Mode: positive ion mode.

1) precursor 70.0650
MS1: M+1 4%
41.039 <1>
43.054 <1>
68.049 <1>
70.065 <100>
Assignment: Ion formula C4H8N+; adduct and structure open. (p = 0.99). RT 2.7 min. CE 50.
Fragment ions: 41.039 = C3H5+ (CH3N lost); 43.054 = C3H7+ (HCN lost); 70.065 = C4H8N+ (precursor)

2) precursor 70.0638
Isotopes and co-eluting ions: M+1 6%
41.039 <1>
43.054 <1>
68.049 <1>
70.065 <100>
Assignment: Tentative composition C4H8N+. (p = 0.88). RT 2.7 min. CE 50.
Fragment ions: 41.039 = C3H5+ (CH3N lost); 43.054 = C3H7+ (HCN lost); 70.065 = C4H8N+ (precursor)

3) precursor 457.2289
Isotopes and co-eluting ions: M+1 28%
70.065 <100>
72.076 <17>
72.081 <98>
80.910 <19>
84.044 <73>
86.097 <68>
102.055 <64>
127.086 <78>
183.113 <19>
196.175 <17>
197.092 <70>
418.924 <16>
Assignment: Ranked ion formulas (unconfirmed): C20H33N4O8+, score 0.51. The first would be C20H32N4O8 as [M+H]+. Under C20H33N4O8+: peaks explained: 197.092 C9H13N2O3+, 183.113 C9H15N2O2+, 127.086 C6H11N2O+, 102.055 C4H8NO2+, 86.097 C5H12N+, 84.044 C4H6NO+, 72.081 C4H10N+, 70.065 C4H8N+. RT 2.7 min. CE 50.

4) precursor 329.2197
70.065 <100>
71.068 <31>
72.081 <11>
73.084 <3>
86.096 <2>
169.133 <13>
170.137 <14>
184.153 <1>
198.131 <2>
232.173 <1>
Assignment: Small ions: 169.133 C9H17N2O+, 72.081 C4H10N+, 70.065 C4H8N+. Often a marker: 70.065 (proline immonium); isomers are possible. The spectrum may be mixed. RT 2.7 min. CE 50.

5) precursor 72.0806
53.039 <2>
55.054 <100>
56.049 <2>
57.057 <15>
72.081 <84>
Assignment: Ion formula C4H10N+; adduct and structure open. May be an in-source fragment. (p = 1.00). RT 2.7 min. CE 50.
Fragment ions: 55.054 = C4H7+ (NH3 lost); 72.081 = C4H10N+ (precursor)

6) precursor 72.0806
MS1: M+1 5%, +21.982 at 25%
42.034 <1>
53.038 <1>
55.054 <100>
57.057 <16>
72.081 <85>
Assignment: Ion formula C4H10N+; adduct and structure open. May be an in-source fragment. (p = 1.00). RT 2.6 min. CE 50.
Fragment ions: 55.054 = C4H7+ (NH3 lost); 72.081 = C4H10N+ (precursor)

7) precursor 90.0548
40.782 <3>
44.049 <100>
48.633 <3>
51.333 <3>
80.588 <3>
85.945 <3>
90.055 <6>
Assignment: C3H8NO2+; most likely C3H7NO2 as [M+H]+. No structure assigned. This scan alone may not settle the call. (p = 0.78). RT 2.6 min. CE 50.
Candidates for C3H7NO2 [M+H]+, with the chance of each: Alanine, CC(N)C(=O)O (31%); Sarcosine, CNCC(=O)O (3%); beta-Alanine, NCCC(=O)O (3%); something else (63%)
Fragment ions: 44.049 = C2H6N+ (CH2O2 lost); 90.055 = C3H8NO2+ (precursor)

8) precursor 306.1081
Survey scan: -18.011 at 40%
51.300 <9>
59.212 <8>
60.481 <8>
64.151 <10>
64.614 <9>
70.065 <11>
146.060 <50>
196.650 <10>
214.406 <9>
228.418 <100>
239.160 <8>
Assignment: C14H16N3O5+; most likely C14H15N3O5 as [M+H]+. No structure assigned. Much of the strong signal is not assigned to this ion. RT 2.6 min. CE 50.

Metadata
Species: Escherichia coli
Acquired on: Thermo Orbitrap Exploris 240
Dose: 4x MIC
Time: 4 h
Material: culture supernatant
Strain: clinical isolate
Project: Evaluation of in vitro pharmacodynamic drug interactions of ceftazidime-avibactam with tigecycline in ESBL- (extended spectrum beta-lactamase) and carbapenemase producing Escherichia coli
